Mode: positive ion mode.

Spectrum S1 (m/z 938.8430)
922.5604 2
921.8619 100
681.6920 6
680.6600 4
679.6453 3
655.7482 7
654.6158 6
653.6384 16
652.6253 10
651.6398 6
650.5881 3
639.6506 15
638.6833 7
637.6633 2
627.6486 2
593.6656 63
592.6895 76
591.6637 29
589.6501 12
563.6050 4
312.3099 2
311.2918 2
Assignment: Ion formula probably C61H110NO5+. What was isolated is the M+2 isotope of that ion. It comes off at 4332 s.

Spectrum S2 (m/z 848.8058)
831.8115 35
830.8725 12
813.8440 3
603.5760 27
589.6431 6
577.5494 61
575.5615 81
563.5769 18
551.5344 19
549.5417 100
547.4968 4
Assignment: Ion formula probably C54H106NO5+. This scan alone may not settle the call. It comes off at 4332 s.

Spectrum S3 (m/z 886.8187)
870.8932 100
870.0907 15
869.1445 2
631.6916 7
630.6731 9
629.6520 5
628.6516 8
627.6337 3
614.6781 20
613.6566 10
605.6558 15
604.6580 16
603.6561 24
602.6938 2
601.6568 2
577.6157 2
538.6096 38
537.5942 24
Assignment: Ion formula probably C57H108NO5+. This scan alone may not settle the call. It comes off at 4333 s.

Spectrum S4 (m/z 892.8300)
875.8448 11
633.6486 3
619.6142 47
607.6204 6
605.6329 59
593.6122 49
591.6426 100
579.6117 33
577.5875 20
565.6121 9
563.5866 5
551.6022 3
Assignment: Composition C56H110NO6+; not identified further. This scan alone may not settle the call. It comes off at 4337 s.

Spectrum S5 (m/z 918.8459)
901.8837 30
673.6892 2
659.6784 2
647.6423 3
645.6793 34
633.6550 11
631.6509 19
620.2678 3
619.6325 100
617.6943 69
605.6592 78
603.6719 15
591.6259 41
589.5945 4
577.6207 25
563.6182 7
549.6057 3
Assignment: Ion formula probably C58H112NO6+. It comes off at 4337 s.

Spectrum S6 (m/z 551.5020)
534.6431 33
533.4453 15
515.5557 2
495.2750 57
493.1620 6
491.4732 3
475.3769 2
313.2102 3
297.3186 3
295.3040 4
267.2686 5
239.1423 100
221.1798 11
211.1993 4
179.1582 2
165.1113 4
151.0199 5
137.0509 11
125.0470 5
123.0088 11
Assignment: Ion formula probably C35H67O4+. It comes off at 4339 s.

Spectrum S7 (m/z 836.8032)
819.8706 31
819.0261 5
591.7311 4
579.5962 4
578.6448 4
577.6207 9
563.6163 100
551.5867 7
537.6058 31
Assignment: Ion formula probably C53H106NO5+. This scan alone may not settle the call. It comes off at 4341 s.

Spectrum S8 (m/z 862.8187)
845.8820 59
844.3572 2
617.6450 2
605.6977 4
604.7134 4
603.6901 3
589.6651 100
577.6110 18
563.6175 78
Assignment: Ion formula probably C55H108NO5+. This scan alone may not settle the call. It comes off at 4341 s.

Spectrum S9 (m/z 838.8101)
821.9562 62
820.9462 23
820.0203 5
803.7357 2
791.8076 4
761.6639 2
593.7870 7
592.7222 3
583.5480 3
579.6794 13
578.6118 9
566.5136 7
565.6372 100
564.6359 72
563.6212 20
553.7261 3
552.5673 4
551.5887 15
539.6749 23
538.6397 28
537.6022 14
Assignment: Ion formula probably C53H106NO5+. What was isolated is the M+2 isotope of that ion. It comes off at 4344 s.

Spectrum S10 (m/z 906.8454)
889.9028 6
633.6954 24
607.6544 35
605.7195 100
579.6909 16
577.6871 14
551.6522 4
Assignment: Ion formula probably C57H112NO6+. It comes off at 4352 s.

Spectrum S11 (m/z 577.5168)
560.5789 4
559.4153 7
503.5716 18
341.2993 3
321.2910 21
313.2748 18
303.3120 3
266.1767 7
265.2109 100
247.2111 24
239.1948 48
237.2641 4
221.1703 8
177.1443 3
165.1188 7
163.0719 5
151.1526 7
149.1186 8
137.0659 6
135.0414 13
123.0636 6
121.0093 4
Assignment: Ion formula probably C37H69O4+. It comes off at 4353 s.

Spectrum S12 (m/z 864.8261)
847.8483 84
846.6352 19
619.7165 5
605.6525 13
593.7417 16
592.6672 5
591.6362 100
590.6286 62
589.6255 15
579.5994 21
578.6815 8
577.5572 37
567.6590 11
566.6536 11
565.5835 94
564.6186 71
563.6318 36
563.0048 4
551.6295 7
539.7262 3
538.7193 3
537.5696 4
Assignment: Ion formula probably C55H108NO5+. What was isolated is the M+2 isotope of that ion. It comes off at 4353 s.

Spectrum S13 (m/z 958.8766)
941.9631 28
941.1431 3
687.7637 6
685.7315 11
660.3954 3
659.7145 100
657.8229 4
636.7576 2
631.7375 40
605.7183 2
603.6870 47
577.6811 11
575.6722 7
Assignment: Ion formula probably C61H116NO6+. This scan alone may not settle the call. It comes off at 4354 s.

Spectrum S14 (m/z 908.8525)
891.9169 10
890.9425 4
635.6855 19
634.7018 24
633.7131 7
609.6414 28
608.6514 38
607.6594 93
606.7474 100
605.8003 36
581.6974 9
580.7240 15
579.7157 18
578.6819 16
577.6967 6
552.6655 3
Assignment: Composition C57H112NO6+; not identified further. What was isolated is the M+2 isotope of that ion. It comes off at 4354 s.

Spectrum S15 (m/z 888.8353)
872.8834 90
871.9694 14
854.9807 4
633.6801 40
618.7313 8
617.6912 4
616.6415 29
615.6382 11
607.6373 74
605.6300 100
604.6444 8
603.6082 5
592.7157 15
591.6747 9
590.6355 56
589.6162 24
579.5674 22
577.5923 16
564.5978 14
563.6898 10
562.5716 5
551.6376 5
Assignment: Ion formula probably C57H110NO5+. It comes off at 4355 s.

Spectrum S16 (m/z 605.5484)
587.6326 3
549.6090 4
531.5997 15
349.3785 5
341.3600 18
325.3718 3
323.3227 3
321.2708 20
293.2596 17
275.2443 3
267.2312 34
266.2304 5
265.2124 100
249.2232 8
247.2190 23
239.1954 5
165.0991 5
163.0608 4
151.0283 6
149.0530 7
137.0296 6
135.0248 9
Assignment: Composition C39H73O4+; not identified further. This scan alone may not settle the call. It comes off at 4356 s.

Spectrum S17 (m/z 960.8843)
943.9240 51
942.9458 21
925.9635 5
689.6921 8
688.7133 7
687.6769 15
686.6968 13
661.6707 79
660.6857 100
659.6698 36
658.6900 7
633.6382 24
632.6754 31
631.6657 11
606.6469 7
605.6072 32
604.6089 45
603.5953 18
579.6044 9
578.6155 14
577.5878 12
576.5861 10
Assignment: Ion formula probably C61H116NO6+. What was isolated is the M+2 isotope of that ion. It comes off at 4357 s.

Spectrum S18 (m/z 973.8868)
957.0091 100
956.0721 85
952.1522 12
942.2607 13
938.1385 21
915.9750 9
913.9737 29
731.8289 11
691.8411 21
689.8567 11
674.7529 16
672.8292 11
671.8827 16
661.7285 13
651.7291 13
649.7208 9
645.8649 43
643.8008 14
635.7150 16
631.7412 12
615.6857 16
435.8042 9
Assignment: Ion formula probably C61H117N2O6+. Another ion of the same compound would help confirm this. It comes off at 4358 s.

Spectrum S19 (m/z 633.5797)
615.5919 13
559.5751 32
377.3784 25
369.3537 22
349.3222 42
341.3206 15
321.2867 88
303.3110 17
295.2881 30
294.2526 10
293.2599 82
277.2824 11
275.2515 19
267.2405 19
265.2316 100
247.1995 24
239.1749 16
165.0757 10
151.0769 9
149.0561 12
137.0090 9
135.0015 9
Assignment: Ion formula probably C41H77O4+. This scan alone may not settle the call. It comes off at 4359 s.

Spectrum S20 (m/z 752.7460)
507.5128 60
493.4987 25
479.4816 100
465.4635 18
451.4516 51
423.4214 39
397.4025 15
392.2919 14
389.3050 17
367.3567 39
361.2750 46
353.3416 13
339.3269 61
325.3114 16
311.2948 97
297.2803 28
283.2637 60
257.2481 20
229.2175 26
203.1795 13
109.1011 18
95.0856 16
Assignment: Ion formula probably C48H98NO4+. It comes off at 4359 s.
Peak formulas, by exact mass: 95.0856 = C7H11+ | 109.1011 = C8H13+ | 203.1795 = C15H23+ | 229.2175 = C14H29O2+ | 257.2481 = C16H33O2+ | 283.2637 = C18H35O2+ | 297.2803 = C19H37O2+ | 311.2948 = C20H39O2+ | 325.3114 = C21H41O2+ | 339.3269 = C22H43O2+ | 353.3416 = C23H45O2+ | 367.3567 = C24H47O2+ | 423.4214 = C28H55O2+ | 451.4516 = C30H59O2+ | 479.4816 = C32H63O2+ | 493.4987 = C33H65O2+ | 507.5128 = C34H67O2+

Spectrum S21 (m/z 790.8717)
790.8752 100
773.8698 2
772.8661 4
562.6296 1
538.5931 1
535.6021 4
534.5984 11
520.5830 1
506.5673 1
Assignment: Tentatively N,N-dioctadecyloctadecan-1-amine oxide, CCCCCCCCCCCCCCCCCC[N+]([O-])(CCCCCCCCCCCCCCCCCC)CCCCCCCCCCCCCCCCCC or a related isomer (C54H111NO, [M+H]+). It comes off at 4360 s.
Peak formulas, by exact mass: 506.5673 = C35H72N+ | 520.5830 = C36H74N+ | 534.5984 = C37H76N+ | 538.5931 = C36H76NO+ | 562.6296 = C39H80N+ | 772.8661 = C54H110N+ | 790.8752 = C54H112NO+ precursor
Structure candidates for C54H111NO [M+H]+, most likely first: 0.60 N,N-dioctadecyloctadecan-1-amine oxide, CCCCCCCCCCCCCCCCCC[N+]([O-])(CCCCCCCCCCCCCCCCCC)CCCCCCCCCCCCCCCCCC | 0.40 other

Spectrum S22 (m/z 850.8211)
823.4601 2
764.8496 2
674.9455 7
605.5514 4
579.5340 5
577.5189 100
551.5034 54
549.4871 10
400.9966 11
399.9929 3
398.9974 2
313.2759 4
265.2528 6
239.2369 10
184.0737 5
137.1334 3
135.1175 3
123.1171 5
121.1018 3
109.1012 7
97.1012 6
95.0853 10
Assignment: Ion formula probably C54H108NO5+. This scan alone may not settle the call. Much of the strong signal is not assigned to this ion. It comes off at 4366 s.

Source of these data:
Species: Homo sapiens
MS platform: LTQ Orbitrap Velos
Time: 12 hours
Material: Calu-3 2B4 cells
Treatment: MERS-CoV delta16 mutant infection
Method: lipidomics, positive mode
Data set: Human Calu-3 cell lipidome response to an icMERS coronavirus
